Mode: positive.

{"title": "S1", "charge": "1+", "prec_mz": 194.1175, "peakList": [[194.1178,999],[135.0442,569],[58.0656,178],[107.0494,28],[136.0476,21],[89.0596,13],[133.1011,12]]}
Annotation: Tentatively (4-carboxyphenyl)methyl-trimethylazanium, C[N+](C)(C)Cc1ccc(C(=O)O)cc1 (C11H16NO2, [M]+). Confidence 0.58. Observed at 278 s.
Chance of each structure for C11H16NO2 [M]+: (4-carboxyphenyl)methyl-trimethylazanium, C[N+](C)(C)Cc1ccc(C(=O)O)cc1: 0.58 | (3-carboxyphenyl)methyl-trimethylazanium, C[N+](C)(C)Cc1cccc(C(=O)O)c1: 0.06 | something else: 0.36

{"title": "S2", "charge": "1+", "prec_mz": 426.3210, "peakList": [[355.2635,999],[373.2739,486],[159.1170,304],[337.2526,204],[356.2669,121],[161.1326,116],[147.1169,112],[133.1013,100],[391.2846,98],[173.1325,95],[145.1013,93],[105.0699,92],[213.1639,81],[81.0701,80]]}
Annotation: Likely Muricholic acid, CC(CCC(=O)O)C1CCC2C3C(O)C(O)C4CC(O)CCC4(C)C3CCC12C (C24H40O5, [M+NH4]+). Likely class: Steroids and steroid derivatives. Confidence 0.73. Observed at 280 s.
Chance of each structure for C24H40O5 [M+NH4]+: Muricholic acid, CC(CCC(=O)O)C1CCC2C3C(O)C(O)C4CC(O)CCC4(C)C3CCC12C: 0.73 | CC(CCC(=O)O)C1CCC2C3C(O)CC4CC(O)CCC4(C)C3C(O)CC12C: 0.05 | something else: 0.22

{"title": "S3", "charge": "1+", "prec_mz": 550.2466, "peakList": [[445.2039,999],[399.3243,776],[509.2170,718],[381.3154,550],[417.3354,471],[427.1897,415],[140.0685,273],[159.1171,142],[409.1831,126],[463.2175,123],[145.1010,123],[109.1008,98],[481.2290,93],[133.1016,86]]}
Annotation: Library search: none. No formula scored well. Small ions: 159.1171 C12H15+, 145.1010 C11H13+, 133.1016 C10H13+, 109.1008 C8H13+. Observed at 283 s.

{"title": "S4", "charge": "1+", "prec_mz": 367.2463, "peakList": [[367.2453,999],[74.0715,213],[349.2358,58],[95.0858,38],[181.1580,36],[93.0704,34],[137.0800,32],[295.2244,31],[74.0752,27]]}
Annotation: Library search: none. Candidate ion formulas, none certain: C17H31N6O3+ (91% of fragment height); C20H32N4NaO+ (81% of fragment height). Mass differences fit H2O to 349.2358. Small ions: 95.0858 C7H11+, 93.0704 C7H9+, 74.0715 C2H8N3+. Observed at 284 s.

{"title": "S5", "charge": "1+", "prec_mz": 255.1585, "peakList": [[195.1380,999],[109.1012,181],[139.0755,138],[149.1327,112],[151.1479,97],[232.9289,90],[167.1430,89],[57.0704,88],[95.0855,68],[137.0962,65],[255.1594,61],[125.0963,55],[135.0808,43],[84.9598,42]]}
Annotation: Likely formula C14H22O4 ([M+H]+, ion C14H23O4+). Confidence 0.90. Observed at 284 s.

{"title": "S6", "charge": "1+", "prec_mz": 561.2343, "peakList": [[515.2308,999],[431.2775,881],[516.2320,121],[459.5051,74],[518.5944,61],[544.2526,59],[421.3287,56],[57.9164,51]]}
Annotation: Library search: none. Candidate ion formulas, none certain: C30H41O6S2+ (55% of fragment height). Mass differences fit CH2O2 to 515.2308. Observed at 284 s.

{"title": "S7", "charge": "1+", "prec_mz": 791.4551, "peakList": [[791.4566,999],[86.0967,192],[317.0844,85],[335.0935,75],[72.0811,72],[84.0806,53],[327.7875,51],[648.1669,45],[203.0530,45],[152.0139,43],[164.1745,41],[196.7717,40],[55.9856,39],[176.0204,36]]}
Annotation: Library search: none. No formula scored well. Small ions: 86.0967 C5H12N+, 84.0806 C5H10N+, 72.0811 C4H10N+. Observed at 287 s.

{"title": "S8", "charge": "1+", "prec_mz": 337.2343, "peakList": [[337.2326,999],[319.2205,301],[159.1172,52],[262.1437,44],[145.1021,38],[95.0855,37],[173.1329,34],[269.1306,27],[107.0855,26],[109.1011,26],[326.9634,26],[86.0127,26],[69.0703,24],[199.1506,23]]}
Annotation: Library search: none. No formula scored well. Small ions: 109.1011 C8H13+, 107.0855 C8H11+, 95.0855 C7H11+, 69.0703 C5H9+. Observed at 288 s.

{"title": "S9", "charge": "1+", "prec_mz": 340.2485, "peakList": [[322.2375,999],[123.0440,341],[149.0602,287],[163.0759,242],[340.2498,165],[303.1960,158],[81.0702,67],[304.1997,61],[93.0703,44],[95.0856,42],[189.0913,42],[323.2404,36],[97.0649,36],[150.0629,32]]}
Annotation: Likely formula C19H33NO4 ([M+H]+, ion C19H34NO4+). This scan alone may not settle the call. Confidence 0.83. Observed at 289 s.

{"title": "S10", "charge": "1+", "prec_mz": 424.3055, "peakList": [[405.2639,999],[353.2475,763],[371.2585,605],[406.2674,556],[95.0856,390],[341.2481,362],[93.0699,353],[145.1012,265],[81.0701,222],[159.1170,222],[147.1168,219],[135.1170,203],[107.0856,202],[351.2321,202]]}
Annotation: Likely formula C24H38O5 ([M+NH4]+, ion C24H42NO5+). This scan alone may not settle the call. Confidence 0.92. Observed at 289 s.

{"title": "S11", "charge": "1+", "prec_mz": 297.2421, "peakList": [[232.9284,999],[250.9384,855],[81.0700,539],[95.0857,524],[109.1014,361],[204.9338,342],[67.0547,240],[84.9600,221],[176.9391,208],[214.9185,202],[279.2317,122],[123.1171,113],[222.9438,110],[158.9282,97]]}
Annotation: The ion is C18H33O3+. This scan alone may not settle the call. Some main peaks are unassigned, so the spectrum may be mixed. Observed at 289 s.

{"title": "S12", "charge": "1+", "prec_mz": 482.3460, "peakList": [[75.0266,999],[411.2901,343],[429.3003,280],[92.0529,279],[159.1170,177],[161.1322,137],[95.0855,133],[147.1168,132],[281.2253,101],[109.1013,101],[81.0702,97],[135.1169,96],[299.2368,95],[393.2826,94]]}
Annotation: The ion is C27H48NO6+. This scan alone may not settle the call. Some main peaks are unassigned, so the spectrum may be mixed. Observed at 290 s.

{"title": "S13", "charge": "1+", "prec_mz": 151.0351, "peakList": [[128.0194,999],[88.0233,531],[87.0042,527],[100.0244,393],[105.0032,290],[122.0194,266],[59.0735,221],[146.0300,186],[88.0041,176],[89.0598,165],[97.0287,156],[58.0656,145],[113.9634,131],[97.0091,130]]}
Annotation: Likely magnesium adduct ion: MgC5H7N2O2+. Confidence 0.64. Observed at 291 s.

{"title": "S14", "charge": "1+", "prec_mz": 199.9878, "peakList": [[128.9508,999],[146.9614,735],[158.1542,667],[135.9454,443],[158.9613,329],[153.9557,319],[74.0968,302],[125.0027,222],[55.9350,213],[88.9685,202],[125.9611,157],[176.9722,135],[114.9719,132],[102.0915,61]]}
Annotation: Likely iron adduct ion: FeC5H8N2O3+. Confidence 0.93. Observed at 291 s.

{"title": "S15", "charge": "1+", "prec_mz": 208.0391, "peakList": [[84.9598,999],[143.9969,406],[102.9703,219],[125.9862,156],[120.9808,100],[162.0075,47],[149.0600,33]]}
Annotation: Likely calcium adduct ion: CaC7H10N3O2+. Confidence 0.80. Observed at 292 s.

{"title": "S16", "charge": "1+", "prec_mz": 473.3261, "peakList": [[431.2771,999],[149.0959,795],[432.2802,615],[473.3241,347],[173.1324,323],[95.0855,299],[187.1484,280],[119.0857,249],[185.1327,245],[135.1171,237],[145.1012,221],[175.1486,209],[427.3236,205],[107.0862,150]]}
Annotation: Likely formula C29H44O5 ([M+H]+, ion C29H45O5+). Confidence 0.90. Observed at 293 s.

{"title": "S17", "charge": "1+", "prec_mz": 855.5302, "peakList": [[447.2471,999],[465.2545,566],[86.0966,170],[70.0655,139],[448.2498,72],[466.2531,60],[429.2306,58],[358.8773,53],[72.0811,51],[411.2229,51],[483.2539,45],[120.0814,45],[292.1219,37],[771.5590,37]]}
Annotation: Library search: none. No formula scored well. Small ions: 86.0966 C5H12N+, 72.0811 C4H10N+, 70.0655 C4H8N+. Observed at 296 s.

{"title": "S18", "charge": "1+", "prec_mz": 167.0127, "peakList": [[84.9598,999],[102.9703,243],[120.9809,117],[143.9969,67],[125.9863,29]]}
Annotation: Reads as inorganic or metal-containing ion. Confidence 0.80. Observed at 297 s.

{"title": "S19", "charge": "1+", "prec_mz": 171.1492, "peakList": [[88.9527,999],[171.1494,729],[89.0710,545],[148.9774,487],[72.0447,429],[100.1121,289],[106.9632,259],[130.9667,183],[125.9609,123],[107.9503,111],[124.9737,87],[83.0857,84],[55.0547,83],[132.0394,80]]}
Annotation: Likely formula C9H18N2O ([M+H]+, ion C9H19N2O+). Some main peaks are unassigned, so the spectrum may be mixed. Observed at 297 s.

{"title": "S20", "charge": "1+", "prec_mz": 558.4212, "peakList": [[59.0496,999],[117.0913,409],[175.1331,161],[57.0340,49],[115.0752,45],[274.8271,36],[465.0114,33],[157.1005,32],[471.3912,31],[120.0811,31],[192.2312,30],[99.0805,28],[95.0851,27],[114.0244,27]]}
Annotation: Likely PPG (9), CC(O)COC(C)COC(C)COC(C)COC(C)COC(C)COC(C)COC(C)COC(C)CO (C27H56O10, [M+NH4]+). Likely class: Organooxygen compounds. Confidence 0.77. Observed at 298 s.
Chance of each structure for C27H56O10 [M+NH4]+: PPG (9), CC(O)COC(C)COC(C)COC(C)COC(C)COC(C)COC(C)COC(C)COC(C)CO: 0.77 | something else: 0.23

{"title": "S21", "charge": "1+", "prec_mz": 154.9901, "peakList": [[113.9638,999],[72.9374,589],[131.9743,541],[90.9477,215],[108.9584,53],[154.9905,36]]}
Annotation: Reads as inorganic or metal-containing ion. Confidence 0.80. Observed at 298 s.

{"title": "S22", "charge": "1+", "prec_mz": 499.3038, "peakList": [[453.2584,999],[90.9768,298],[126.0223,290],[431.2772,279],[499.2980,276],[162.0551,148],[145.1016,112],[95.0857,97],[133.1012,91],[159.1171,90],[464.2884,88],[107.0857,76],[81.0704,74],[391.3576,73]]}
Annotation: Ion formula probably C28H44NaO6+. The call may need more than this one scan. Observed at 299 s.

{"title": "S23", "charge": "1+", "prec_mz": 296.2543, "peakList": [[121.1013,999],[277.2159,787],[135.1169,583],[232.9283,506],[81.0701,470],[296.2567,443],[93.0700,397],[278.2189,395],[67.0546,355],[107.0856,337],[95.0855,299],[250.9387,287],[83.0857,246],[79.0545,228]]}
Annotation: Reads as inorganic or metal-containing ion. This scan alone may not settle the call. Confidence 0.73. Observed at 299 s.

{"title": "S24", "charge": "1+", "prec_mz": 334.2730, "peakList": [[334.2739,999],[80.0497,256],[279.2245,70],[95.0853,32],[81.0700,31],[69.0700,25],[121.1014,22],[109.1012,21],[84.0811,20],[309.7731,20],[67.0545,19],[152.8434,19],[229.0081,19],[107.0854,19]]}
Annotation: Ion formula probably C21H36NO2+. Confidence 0.82. Observed at 300 s.

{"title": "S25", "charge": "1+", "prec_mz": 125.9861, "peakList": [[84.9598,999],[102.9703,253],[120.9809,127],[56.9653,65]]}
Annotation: Likely calcium adduct ion: CaC3H4NO2+. Confidence 0.65. Observed at 300 s.

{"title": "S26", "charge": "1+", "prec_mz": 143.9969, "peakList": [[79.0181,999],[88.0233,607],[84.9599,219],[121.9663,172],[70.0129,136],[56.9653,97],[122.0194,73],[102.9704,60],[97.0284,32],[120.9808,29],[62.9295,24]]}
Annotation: Reads as inorganic or metal-containing ion. This scan alone may not settle the call. Confidence 0.78. Observed at 304 s.

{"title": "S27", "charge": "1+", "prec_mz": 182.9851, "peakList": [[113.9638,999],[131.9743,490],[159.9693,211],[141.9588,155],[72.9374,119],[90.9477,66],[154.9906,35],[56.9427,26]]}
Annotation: Reads as inorganic or metal-containing ion. Confidence 0.80. Observed at 305 s.

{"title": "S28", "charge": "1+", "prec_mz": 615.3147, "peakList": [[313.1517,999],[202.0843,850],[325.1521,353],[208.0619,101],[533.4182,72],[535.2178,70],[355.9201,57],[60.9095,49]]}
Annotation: Likely Urobilinogen, CCC1=C(C)C(Cc2[nH]c(Cc3[nH]c(CC4NC(=O)C(C)=C4CC)c(C)c3CCC(=O)O)c(CCC(=O)O)c2C)NC1=O (C33H44N4O6, [M+Na]+). Likely class: Tetrapyrroles and derivatives. Confidence 0.72. Observed at 307 s.
Chance of each structure for C33H44N4O6 [M+Na]+: Urobilinogen, CCC1=C(C)C(Cc2[nH]c(Cc3[nH]c(CC4NC(=O)C(C)=C4CC)c(C)c3CCC(=O)O)c(CCC(=O)O)c2C)NC1=O: 0.72 | CCC1=C(C)C(Cc2[nH]c(Cc3[nH]c(CC4NC(=O)C(CC)=C4C)c(C)c3CCC(=O)O)c(CCC(=O)O)c2C)NC1=O: 0.08 | something else: 0.20

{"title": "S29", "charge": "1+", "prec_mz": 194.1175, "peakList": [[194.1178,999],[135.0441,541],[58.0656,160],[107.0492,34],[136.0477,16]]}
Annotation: Tentatively (4-carboxyphenyl)methyl-trimethylazanium, C[N+](C)(C)Cc1ccc(C(=O)O)cc1 (C11H16NO2, [M]+). Confidence 0.58. Observed at 310 s.
Chance of each structure for C11H16NO2 [M]+: (4-carboxyphenyl)methyl-trimethylazanium, C[N+](C)(C)Cc1ccc(C(=O)O)cc1: 0.58 | (3-carboxyphenyl)methyl-trimethylazanium, C[N+](C)(C)Cc1cccc(C(=O)O)c1: 0.06 | something else: 0.36
